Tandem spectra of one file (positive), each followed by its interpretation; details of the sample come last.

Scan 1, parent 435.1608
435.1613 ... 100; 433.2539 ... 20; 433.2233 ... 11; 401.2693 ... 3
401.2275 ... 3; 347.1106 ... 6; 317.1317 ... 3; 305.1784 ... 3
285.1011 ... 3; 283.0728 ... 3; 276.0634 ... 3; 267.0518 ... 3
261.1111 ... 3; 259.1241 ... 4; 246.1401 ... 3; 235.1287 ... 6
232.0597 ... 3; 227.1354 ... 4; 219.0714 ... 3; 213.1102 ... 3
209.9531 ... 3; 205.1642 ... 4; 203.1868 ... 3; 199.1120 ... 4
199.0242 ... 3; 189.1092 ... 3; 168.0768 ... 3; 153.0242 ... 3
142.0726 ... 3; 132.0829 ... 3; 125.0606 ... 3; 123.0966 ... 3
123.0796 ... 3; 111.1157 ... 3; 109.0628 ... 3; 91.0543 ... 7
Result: Tentative composition C20H28NaO9+. A better scan would help confirm this. It comes off at 302 s.

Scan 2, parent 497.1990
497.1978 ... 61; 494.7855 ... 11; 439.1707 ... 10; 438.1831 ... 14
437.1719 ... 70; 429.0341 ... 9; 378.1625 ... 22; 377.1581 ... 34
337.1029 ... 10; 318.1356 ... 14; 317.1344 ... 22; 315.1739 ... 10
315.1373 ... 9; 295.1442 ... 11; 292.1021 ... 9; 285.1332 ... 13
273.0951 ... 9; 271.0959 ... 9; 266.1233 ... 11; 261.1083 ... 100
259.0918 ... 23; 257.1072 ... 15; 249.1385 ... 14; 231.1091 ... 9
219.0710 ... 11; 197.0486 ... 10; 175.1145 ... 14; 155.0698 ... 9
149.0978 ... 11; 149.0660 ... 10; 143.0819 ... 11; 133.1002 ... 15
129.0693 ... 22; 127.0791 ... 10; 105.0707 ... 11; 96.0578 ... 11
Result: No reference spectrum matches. Formula: undetermined. By mass alone: 155.0698 C8H11O3+, 133.1002 C10H13+, 129.0693 C10H9+. It comes off at 303 s.

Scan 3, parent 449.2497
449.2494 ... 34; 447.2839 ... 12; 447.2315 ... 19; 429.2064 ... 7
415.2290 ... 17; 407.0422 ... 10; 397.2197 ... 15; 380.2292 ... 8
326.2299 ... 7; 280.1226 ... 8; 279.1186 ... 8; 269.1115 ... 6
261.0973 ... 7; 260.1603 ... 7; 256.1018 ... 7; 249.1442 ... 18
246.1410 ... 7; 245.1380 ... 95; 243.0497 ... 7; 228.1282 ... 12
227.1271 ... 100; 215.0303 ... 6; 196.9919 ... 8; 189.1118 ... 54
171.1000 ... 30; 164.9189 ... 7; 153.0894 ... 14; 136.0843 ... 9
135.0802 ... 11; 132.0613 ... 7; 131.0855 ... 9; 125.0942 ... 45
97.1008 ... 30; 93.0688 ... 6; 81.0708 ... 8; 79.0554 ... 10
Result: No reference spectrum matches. Formula: undetermined. By mass alone: 135.0802 C9H11O+, 131.0855 C10H11+, 97.1008 C7H13+, 93.0688 C7H9+. It comes off at 307 s.

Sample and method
Organism: Homo sapiens
Mass spectrometer: maXis
Study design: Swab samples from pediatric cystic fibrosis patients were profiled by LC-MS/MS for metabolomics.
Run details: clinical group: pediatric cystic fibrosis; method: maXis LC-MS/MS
Title: Pediatric CF samples
Keywords: Cystic fibrosis, pediatric
